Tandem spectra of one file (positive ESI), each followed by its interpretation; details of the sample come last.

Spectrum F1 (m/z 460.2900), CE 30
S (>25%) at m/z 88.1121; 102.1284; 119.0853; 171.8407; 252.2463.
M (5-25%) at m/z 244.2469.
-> Fragments with one fitting formula: 119.0853 C9H11+, 88.1121 C5H14N+. The spectrum may be mixed. Elutes at 5.6 min.

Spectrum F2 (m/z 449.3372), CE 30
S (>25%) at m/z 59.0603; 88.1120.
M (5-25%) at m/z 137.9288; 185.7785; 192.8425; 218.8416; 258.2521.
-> Tentative composition C26H45N2O4+. A better scan would help confirm this. The spectrum may be mixed. Elutes at 5.6 min.
Fragment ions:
- 59.0603: C2H7N2+
- 88.1120: C5H14N+

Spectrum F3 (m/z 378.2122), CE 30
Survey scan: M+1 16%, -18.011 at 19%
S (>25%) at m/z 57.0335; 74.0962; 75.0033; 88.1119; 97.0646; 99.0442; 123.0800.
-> Tentative composition C17H32NO8+. A better scan would help confirm this. Elutes at 5.6 min.
Fragment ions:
- 57.0335: C3H5O+
- 74.0962: C4H12N+
- 88.1119: C5H14N+
- 97.0646: C6H9O+
- 99.0442: C5H7O2+
- 123.0800: C8H11O+

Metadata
Sample origin: Caenorhabditis elegans
MS platform: Thermo Orbitrap ID-X Tribrid
Sample metadata: material: whole worms (day 1 adults); method: positive mode lipidomics, C18; genotype: wild type; time: day 1 adult; medium: NGM plates with OP50, 51 mM NaCl; chromatography: Reversed phase; Thermo Accucore Vanquish C18+ UHPLC (100 x 2.1mm, 1.5um)
Study: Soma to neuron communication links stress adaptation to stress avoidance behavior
